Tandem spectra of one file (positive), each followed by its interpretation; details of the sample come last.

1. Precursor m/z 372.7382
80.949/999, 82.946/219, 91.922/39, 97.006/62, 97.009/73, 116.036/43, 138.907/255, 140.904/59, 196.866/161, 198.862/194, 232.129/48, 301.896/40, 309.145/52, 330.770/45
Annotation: Reads as inorganic or metal-containing ion. Estimated probability 0.80. Retention 1.2 min. Energy setting: 27.5.

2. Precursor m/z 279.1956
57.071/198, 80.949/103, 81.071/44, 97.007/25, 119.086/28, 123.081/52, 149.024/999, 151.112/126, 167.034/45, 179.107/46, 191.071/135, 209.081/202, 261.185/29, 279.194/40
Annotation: The ion is C17H27O3+. The spectrum may be mixed. Retention 1.2 min. Energy setting: 27.5.

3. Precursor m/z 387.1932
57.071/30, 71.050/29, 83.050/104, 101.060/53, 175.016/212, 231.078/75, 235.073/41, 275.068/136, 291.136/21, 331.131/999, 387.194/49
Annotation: Ion formula probably C21H27N2O5+. Retention 1.2 min. Energy setting: 27.5.

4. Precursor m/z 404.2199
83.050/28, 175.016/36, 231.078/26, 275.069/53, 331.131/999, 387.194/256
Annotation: Reads as metal adduct ion. Estimated probability 0.57. Retention 1.2 min. Energy setting: 27.5.

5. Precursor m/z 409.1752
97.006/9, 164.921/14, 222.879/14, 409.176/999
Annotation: Ion formula probably C21H26N2NaO5+. Another ion of the same compound would help confirm this. Retention 1.2 min. Energy setting: 27.5.

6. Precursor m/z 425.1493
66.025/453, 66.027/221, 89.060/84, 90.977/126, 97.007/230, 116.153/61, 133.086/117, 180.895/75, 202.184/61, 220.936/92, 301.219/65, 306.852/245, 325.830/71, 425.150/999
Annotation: Ion formula probably C21H26KN2O5+. Another ion of the same compound would help confirm this. Much of the strong signal is not assigned to this ion. Retention 1.2 min. Energy setting: 27.5.

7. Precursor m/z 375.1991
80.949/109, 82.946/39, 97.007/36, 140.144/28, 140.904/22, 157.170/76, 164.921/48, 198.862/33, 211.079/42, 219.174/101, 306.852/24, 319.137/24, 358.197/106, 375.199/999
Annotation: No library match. No formula scored well. Fragments with one fitting formula: 157.170 C9H21N2+, 140.144 C9H18N+. The spectrum may be mixed. Retention 1.2 min. Energy setting: 27.5.

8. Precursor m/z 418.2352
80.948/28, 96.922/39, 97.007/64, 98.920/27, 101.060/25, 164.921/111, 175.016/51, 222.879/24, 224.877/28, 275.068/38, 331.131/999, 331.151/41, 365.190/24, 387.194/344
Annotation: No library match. Tentative formulas, best first: C20H37NO6P+ (score 0.39, explains 53%). Mass differences fit CH5N to 387.194. Retention 1.3 min. Energy setting: 27.5.

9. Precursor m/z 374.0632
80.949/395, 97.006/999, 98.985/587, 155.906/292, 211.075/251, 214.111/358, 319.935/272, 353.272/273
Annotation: Reads as inorganic or metal-containing ion. This scan alone may not settle the call. Estimated probability 0.78. Retention 1.3 min. Energy setting: 27.5.

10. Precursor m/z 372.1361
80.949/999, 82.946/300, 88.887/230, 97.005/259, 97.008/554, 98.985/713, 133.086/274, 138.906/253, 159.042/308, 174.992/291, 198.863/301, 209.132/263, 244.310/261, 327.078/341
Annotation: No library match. No formula scored well. Mass differences fit C2H7N to 327.078. Fragments with one fitting formula: 133.086 C6H13O3+. Commonly read as 133.086 (polyethylene glycol unit), though other structures fit. The spectrum may be mixed. Retention 1.3 min. Energy setting: 27.5.

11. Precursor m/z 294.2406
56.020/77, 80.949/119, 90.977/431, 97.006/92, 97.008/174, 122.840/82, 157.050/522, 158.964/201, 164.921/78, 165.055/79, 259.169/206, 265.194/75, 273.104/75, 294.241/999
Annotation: The ion is C16H33NNaO2+. Another ion of the same compound would help confirm this. The spectrum may be mixed. Retention 1.3 min. Energy setting: 27.5.

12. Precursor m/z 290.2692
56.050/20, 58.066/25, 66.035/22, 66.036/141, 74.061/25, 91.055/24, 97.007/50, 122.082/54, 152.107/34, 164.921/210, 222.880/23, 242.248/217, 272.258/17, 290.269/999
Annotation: Ion C16H36NO3+, likely [M]+ of C16H36NO3; structure open. Retention 1.4 min. Energy setting: 27.5.

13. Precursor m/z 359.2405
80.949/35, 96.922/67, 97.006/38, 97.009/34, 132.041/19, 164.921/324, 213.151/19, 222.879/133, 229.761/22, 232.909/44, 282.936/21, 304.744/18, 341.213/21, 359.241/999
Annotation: The ion is C17H36NaO6+. Another ion of the same compound would help confirm this. The spectrum may be mixed. Retention 1.4 min. Energy setting: 27.5.

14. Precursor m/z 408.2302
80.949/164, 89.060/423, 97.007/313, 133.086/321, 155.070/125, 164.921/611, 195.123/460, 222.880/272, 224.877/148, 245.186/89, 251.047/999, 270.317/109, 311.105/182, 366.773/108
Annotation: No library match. No formula scored well. Fragments with one fitting formula: 155.070 C8H11O3+, 133.086 C6H13O3+, 89.060 C4H9O2+. Commonly read as 133.086 (polyethylene glycol unit), 89.060 (polyethylene glycol unit), though other structures fit. The spectrum may be mixed. Retention 1.4 min. Energy setting: 27.5.

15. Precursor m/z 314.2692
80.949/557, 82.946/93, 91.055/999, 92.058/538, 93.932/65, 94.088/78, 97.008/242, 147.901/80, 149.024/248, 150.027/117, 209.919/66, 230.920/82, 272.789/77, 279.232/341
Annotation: A weak lead: FA 18:2;O, C18H32O3, [M+NH4]+. The spectrum may be mixed. Retention 1.4 min. Energy setting: 27.5.

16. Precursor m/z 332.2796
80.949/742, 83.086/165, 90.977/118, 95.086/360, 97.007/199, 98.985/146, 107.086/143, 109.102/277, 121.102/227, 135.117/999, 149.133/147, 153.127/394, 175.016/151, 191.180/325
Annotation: Ion C18H38NO4+, likely [M+NH4]+ of C18H34O4; structure open. Estimated probability 0.77. Retention 1.4 min. Energy setting: 27.5.
Peak assignments: 153.127: C10H17O+ | 149.133: C11H17+ | 135.117: C10H15+ | 121.102: C9H13+ | 109.102: C8H13+ | 107.086: C8H11+ | 95.086: C7H11+ | 83.086: C6H11+

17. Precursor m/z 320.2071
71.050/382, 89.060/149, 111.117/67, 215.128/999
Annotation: [M+NH4]+ of C15H26O6, probably Tributyrin (C4:0), CCCC(=O)OCC(COC(=O)CCC)OC(=O)CCC. Estimated probability 0.80. Retention 1.4 min. Energy setting: 27.5.
Peak assignments: 215.128: C11H19O4+ | 111.117: C8H15+ | 89.060: C4H9O2+ (piece *OC(=O)CCC) | 71.050: C4H7O+ (piece *C(=O)CCC)
Structure candidates for C15H26O6 [M+NH4]+, most likely first: Tributyrin (C4:0), CCCC(=O)OCC(COC(=O)CCC)OC(=O)CCC 0.80 | 2,3-bis(2-methylpropanoyloxy)propyl 2-methylpropanoate, CC(C)C(=O)OCC(COC(=O)C(C)C)OC(=O)C(C)C 0.04 | none of these 0.16

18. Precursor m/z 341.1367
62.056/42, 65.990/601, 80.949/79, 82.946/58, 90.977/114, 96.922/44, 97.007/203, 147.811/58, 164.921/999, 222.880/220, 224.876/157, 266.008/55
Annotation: The ion is C15H26KO6+. Another ion of the same compound would help confirm this. Much of the strong signal is not assigned to this ion. Retention 1.5 min. Energy setting: 27.5.

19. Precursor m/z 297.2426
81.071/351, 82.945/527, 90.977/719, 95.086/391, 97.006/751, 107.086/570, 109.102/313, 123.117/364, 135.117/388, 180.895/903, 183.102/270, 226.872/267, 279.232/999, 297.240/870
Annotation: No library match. No formula scored well. Mass differences fit H2O to 279.232. Fragments with one fitting formula: 135.117 C10H15+, 123.117 C9H15+, 109.102 C8H13+, 107.086 C8H11+, 95.086 C7H11+. Retention 1.5 min. Energy setting: 27.5.

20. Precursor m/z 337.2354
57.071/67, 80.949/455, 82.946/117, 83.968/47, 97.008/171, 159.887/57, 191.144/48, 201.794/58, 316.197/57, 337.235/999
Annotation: Ion formula probably C18H34NaO4+. Another ion of the same compound would help confirm this. Retention 1.5 min. Energy setting: 27.5.

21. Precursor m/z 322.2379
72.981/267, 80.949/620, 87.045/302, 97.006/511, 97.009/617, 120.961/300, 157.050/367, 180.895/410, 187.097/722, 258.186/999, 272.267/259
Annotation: Ion formula probably C19H32NO3+. This scan alone may not settle the call. Much of the strong signal is not assigned to this ion. Retention 1.5 min. Energy setting: 27.5.

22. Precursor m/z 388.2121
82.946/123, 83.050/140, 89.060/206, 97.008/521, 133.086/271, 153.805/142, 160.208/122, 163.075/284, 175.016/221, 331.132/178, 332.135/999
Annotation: Ion formula probably C22H30NO5+. The call may need more than this one scan. Much of the strong signal is not assigned to this ion. Retention 1.5 min. Energy setting: 27.5.

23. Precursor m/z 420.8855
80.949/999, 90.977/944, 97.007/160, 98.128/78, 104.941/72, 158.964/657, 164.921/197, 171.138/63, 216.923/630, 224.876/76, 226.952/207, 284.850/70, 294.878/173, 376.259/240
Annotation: Reads as inorganic or metal-containing ion. Estimated probability 0.80. Retention 1.5 min. Energy setting: 27.5.

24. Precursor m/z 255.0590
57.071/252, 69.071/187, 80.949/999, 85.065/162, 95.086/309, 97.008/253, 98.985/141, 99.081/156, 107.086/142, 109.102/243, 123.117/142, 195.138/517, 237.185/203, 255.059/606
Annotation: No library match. No formula scored well. The spectrum may be mixed. Retention 1.5 min. Energy setting: 27.5.

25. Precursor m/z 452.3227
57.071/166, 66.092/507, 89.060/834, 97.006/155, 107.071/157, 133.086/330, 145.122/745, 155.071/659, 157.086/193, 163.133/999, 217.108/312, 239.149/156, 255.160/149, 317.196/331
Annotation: Tentatively Bis[2-(2-butoxyethoxy)ethyl] hexandioate, CCCCOCCOCCOC(=O)CCCCC(=O)OCCOCCOCCCC (C22H42O8, [M+NH4]+). Estimated probability 0.70. Retention 1.5 min. Energy setting: 27.5.
Peak assignments: 239.149: C10H23O6+ | 217.108: C10H17O5+ | 163.133: C8H19O3+ | 157.086: C8H13O3+ | 155.071: C8H11O3+ | 145.122: C8H17O2+ | 133.086: C6H13O3+ | 107.071: C4H11O3+ | 89.060: C4H9O2+ | 57.071: C4H9+
Structure candidates for C22H42O8 [M+NH4]+, most likely first: Bis[2-(2-butoxyethoxy)ethyl] hexandioate, CCCCOCCOCCOC(=O)CCCCC(=O)OCCOCCOCCCC 0.70 | none of these 0.30

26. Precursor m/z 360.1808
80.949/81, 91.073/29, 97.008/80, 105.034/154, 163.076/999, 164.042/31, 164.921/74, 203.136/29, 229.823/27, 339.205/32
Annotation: Ion formula probably C20H26NO5+. Estimated probability 0.69. The spectrum may be mixed. Retention 1.5 min. Energy setting: 27.5.
Peak assignments: 163.076: C10H11O2+ | 105.034: C7H5O+
Structure candidates for C20H22O5 [M+NH4]+, most likely first: Di(propylene glycol) dibenzoate, CC(COCC(C)OC(=O)c1ccccc1)OC(=O)c1ccccc1 0.36 | none of these 0.64

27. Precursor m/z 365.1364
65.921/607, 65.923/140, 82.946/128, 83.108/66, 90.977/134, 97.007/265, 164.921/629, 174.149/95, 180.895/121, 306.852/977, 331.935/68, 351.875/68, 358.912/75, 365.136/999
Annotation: The ion is C20H22NaO5+. Another ion of the same compound would help confirm this. Much of the strong signal is not assigned to this ion. Retention 1.6 min. Energy setting: 27.5.

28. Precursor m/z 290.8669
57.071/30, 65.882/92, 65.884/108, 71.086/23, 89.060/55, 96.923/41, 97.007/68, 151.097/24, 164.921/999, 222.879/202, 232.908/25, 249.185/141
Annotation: Reads as inorganic or metal-containing ion. Estimated probability 0.80. The spectrum may be mixed. Retention 1.6 min. Energy setting: 27.5.

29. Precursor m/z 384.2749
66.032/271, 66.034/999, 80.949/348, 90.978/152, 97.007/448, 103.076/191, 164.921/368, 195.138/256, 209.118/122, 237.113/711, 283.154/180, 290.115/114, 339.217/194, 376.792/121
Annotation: Ion formula probably C21H38NO5+. Much of the strong signal is not assigned to this ion. Retention 1.6 min. Energy setting: 27.5.

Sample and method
Species: Homo sapiens
MS platform: Thermo Q Exactive Orbitrap
Treatment: adipogenic differentiation cocktail
Extract: ACN phase
Time: day 12
Material: Adipocyte spheroids
Method: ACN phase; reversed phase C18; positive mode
Strain: TERT-hWA
Dataset: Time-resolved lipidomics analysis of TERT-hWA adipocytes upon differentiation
